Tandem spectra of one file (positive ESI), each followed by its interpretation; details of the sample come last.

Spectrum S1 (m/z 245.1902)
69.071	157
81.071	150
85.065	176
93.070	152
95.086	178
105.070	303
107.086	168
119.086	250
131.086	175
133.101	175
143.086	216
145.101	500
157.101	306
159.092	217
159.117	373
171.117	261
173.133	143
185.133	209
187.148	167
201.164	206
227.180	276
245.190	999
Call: Mass differences fit H2O to 227.180. By mass alone: 173.133 C13H17+, 171.117 C13H15+, 159.117 C12H15+, 157.101 C12H13+, 145.101 C11H13+, 143.086 C11H11+, 133.101 C10H13+, 131.086 C10H11+, 119.086 C9H11+, 107.086 C8H11+, 105.070 C8H9+, 95.086 C7H11+, 93.070 C7H9+, 85.065 C5H9O+. CE 27.5.

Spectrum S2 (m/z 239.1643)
55.055	57	C4H7+
67.055	106	C5H7+
69.071	63	C5H9+
79.055	59	C6H7+
81.071	466	C6H9+
91.055	44	C7H7+
93.071	79	C7H9+
95.086	113	C7H11+
105.070	260	C8H9+
107.086	74	C8H11+
111.044	57	C6H7O2+
119.086	320	C9H11+
121.101	70	C9H13+
123.117	341	C9H15+
133.101	92	C10H13+
159.117	80	C12H15+
161.133	999	C12H17+
165.092	47	C10H13O2+
175.148	59	C13H19+
203.143	93	C14H19O+
221.154	370	C14H21O2+
239.164	49	C14H23O3+ (precursor)
Call: Ion C14H23O3+, likely [M+H]+ of C14H22O3; structure open. CE 27.5.

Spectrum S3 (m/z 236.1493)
57.034	106	C3H5O+
58.066	208	C3H8N+
59.074	91
60.082	59	C3H10N+ protonated trimethylamine
73.029	13	C3H5O2+
75.045	48	C3H7O2+
85.029	16	C4H5O2+
87.045	60	C4H7O2+
103.040	7
105.055	10	C4H9O3+ (piece *COCC(O)CO)
131.070	19	C6H11O3+
144.102	9	C7H14NO2+ (piece *CCC(C(=O)[O-])[N+](C)(C)C)
149.011	21
162.055	18
190.086	15
218.081	129
236.149	999	C10H22NO5+ (precursor)
Call: Likely C[N+](C)(C)C(CCOCC(O)CO)C(=O)[O-] (C10H21NO5, [M+H]+). Class: Carboxylic acids and derivatives. CE 27.5.
Structure candidates for C10H21NO5 [M+H]+, most likely first: C[N+](C)(C)C(CCOCC(O)CO)C(=O)[O-]: 74%; other: 26%

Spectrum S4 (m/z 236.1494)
57.034	86	C3H5O+
58.066	186	C3H8N+
59.074	83
60.082	69	C3H10N+ protonated trimethylamine
73.029	13	C3H5O2+
75.045	34	C3H7O2+
85.029	17	C4H5O2+
87.045	58	C4H7O2+
105.055	11	C4H9O3+ (piece *COCC(O)CO)
131.070	18	C6H11O3+
144.102	11	C7H14NO2+ (piece *CCC(C(=O)[O-])[N+](C)(C)C)
149.011	7
162.055	12
190.086	10
218.081	95
236.149	999	C10H22NO5+ (precursor)
Call: Likely C[N+](C)(C)C(CCOCC(O)CO)C(=O)[O-] (C10H21NO5, [M+H]+). Class: Carboxylic acids and derivatives. CE 27.5.
Structure candidates for C10H21NO5 [M+H]+, most likely first: C[N+](C)(C)C(CCOCC(O)CO)C(=O)[O-]: 75%; other: 25%

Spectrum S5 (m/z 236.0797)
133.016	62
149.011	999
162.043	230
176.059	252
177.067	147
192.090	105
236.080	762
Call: Mass differences fit CO2 to 192.090, C2H4O2 to 176.059. CE 27.5.

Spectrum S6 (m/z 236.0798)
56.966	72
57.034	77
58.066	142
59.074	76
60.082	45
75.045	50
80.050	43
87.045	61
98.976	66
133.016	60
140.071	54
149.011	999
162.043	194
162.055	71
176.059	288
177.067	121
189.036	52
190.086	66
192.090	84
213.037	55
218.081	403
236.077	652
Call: Mass differences fit C2H4O2 to 176.059. By mass alone: 140.071 C7H10NO2+, 87.045 C4H7O2+. CE 27.5.

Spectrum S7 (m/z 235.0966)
55.019	76	C3H3O+
67.055	63	C5H7+
69.034	38
69.071	268	C5H9+
79.055	239	C6H7+
83.050	45	C5H7O+
97.065	926	C6H9O+
111.045	80	C6H7O2+
139.039	999	C7H7O3+
235.097	940	C13H15O4+ (precursor)
Call: Ion C13H15O4+, likely [M+H]+ of C13H14O4; structure open. CE 27.5.

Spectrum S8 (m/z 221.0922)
111.081	44	C7H11O+
130.065	540	C9H8N+
132.045	370	C8H6NO+
157.076	244	C10H9N2+
158.060	709	C10H8NO+
175.087	999	C10H11N2O+
204.065	46	C11H10NO3+
221.093	204	C11H13N2O3+ (precursor)
Call: [M+H]+ of C11H12N2O3; best candidate, uncertain: Oxindolylalanine, NC(CC1C(=O)Nc2ccccc21)C(=O)O. CE 27.5.
Structure candidates for C11H12N2O3 [M+H]+, most likely first: Oxindolylalanine, NC(CC1C(=O)Nc2ccccc21)C(=O)O: 63%; O=C(O)C1CC2c3ccccc3NOC2N1: 4%; 2-(3-amino-2-oxo-3,4-dihydro-1H-quinolin-4-yl)acetic acid, NC1C(=O)Nc2ccccc2C1CC(=O)O: 4%; O=C(O)C1CC2(O)c3ccccc3NC2N1: 3%; other: 26%

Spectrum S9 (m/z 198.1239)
60.082	241	C3H10N+ protonated trimethylamine
68.050	61	C4H6N+
95.061	999	C5H7N2+
154.134	256	C8H16N3+
198.124	63	C9H16N3O2+ (precursor)
Call: Likely Hercynine, C[N+](C)(C)C(Cc1cnc[nH]1)C(=O)[O-] (C9H15N3O2, [M+H]+). Class: Carboxylic acids and derivatives. CE 27.5.
Structure candidates for C9H15N3O2 [M+H]+, most likely first: Hercynine, C[N+](C)(C)C(Cc1cnc[nH]1)C(=O)[O-]: 71%; other: 29%

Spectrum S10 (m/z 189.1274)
85.029	224
91.055	319	C7H7+
105.070	301	C8H9+
107.050	207	C7H7O+
119.086	308	C9H11+
128.062	267	C10H8+•
129.070	334	C10H9+
133.065	219	C9H9O+
135.044	206
143.086	174	C11H11+
145.101	149	C11H13+
147.044	998
147.081	139	C10H11O+
147.117	196	C11H15+
156.094	546	C12H12+•
159.117	148	C12H15+
161.060	347
161.096	395	C11H13O+
171.117	663	C13H15+
174.068	237
174.104	136	C12H14O+•
189.127	999	C13H17O+ (precursor)
Call: Ion formula C13H17O+; adduct and structure open. CE 27.5.

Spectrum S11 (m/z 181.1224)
55.055	50	C4H7+
57.071	188	C4H9+
67.055	71	C5H7+
79.055	293	C6H7+
81.071	397	C6H9+
83.050	397	C5H7O+
91.055	82	C7H7+
93.070	363	C7H9+
95.050	122	C6H7O+
97.065	192	C6H9O+
98.976	204
105.070	84	C8H9+
107.086	190	C8H11+
116.986	100
119.086	95	C9H11+
121.101	608	C9H13+
125.060	502	C7H9O2+
135.117	179	C10H15+
145.101	202	C11H13+
163.039	56
163.112	999	C11H15O+
181.122	279	C11H17O2+ (precursor)
Call: Ion C11H17O2+, likely [M+H]+ of C11H16O2; structure open. CE 27.5.
Structure candidates for C11H16O2 [M+H]+, most likely first: Dihydroactinidiolide, CC1(C)CCCC2(C)OC(=O)C=C12: 36%; 4-(4-methylpent-3-enyl)-2,3-dihydropyran-6-one, CC(C)=CCCC1=CC(=O)OCC1: 5%; other: 59%

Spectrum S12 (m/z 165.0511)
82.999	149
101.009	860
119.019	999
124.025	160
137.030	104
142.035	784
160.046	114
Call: Likely magnesium adduct ion: MgC6H9N2O2+. CE 27.5.

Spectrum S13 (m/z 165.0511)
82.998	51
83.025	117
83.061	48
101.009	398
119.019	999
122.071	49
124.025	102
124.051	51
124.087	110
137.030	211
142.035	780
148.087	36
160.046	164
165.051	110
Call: Likely magnesium adduct ion: MgC6H9N2O2+. CE 27.5.

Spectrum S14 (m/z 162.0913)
107.086	65	C8H11+
117.070	73	C9H9+
119.086	18	C9H11+
133.029	19
133.065	36	C9H9O+
134.097	145	C9H12N+
135.044	24
144.081	37	C10H10N+
146.060	29	C9H8NO+
147.068	414	C9H9NO+•
162.091	999	C10H12NO+ (precursor)
Call: Ion C10H12NO+, likely [M+H]+ of C10H11NO; structure open. CE 27.5.

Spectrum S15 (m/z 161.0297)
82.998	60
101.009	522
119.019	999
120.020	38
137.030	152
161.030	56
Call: Likely magnesium adduct ion: MgC4H9O5+. CE 27.5.

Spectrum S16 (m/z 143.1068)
55.019	42	C3H3O+
55.055	213	C4H7+
57.071	147	C4H9+
59.050	40	C3H7O+
67.055	98	C5H7+
69.034	131	C4H5O+
71.050	999	C4H7O+
73.065	116	C4H9O+
79.055	61	C6H7+
81.071	40	C6H9+
83.050	96	C5H7O+
83.086	91	C6H11+
85.029	56	C4H5O2+
85.065	382	C5H9O+
97.029	91
97.102	109	C7H13+
101.950	78
107.086	284	C8H11+
125.024	107
125.096	191	C8H13O+
128.063	156
143.107	58	C8H15O2+ (precursor)
Call: Ion C8H15O2+, likely [M+H]+ of C8H14O2; structure open. CE 27.5.

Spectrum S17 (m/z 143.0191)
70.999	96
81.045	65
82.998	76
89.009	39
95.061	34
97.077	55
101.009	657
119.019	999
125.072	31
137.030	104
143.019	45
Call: Likely magnesium adduct ion: MgC4H7O4+. CE 27.5.

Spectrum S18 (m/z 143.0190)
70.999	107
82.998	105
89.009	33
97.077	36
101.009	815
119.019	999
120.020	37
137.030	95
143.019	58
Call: Likely magnesium adduct ion: MgC4H7O4+. CE 27.5.

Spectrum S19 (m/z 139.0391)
53.003	95	C3HO+
55.055	38	C4H7+
56.966	71
65.039	143	C5H5+
68.998	33	C3HO2+
69.034	156	C4H5O+
71.014	120	C3H3O2+
83.050	243	C5H7O+
93.034	172	C6H5O+
93.045	24
93.071	30
95.050	24	C6H7O+
97.065	22
98.976	123
98.985	160
111.045	318	C6H7O2+
116.972	33
116.986	65
121.029	62	C7H5O2+
121.040	74
134.997	26
139.039	999	C7H7O3+ (precursor)
Call: Ion C7H7O3+, likely [M+H]+ of C7H6O3; structure open. CE 27.5.
Structure candidates for C7H6O3 [M+H]+, most likely first: 3,6-dihydroxycyclohepta-2,4,6-trien-1-one, O=c1cc(O)ccc(O)c1: 13%; 6-methyl-4-oxopyran-2-carbaldehyde, Cc1cc(=O)cc(C=O)o1: 10%; 2-ethenyl-3-hydroxypyran-4-one, C=Cc1occc(=O)c1O: 6%; 3-ethenyl-4-hydroxypyran-2-one, C=Cc1c(O)ccoc1=O: 4%; other: 67%

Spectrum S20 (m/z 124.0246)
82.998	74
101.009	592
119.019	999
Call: Likely magnesium adduct ion: MgC4H6NO2+. CE 27.5.

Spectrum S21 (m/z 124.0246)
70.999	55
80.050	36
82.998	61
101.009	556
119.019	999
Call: Likely magnesium adduct ion: MgC4H6NO2+. CE 27.5.

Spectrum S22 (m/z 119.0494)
65.039	166	C5H5+
91.055	999	C7H7+
117.070	40
119.049	211	C8H7O+ (precursor)
Call: Ion formula C8H7O+; adduct and structure open. CE 27.5.
Structure candidates, most likely first: Phenylacetic acid, O=C(O)Cc1ccccc1 as [M+H-H2O]+: 30%; 4-ethenylidenecyclohexa-2,5-dien-1-one, C=C=C1C=CC(=O)C=C1 as [M+H]+: 4%; other: 66%

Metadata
Organism listed for the study: Adiantum capillus-veneris
Acquired on: Q Exactive
Title: Reference metabolome of Adiantum capillus-veneris, several tissues, redundant spectra removed
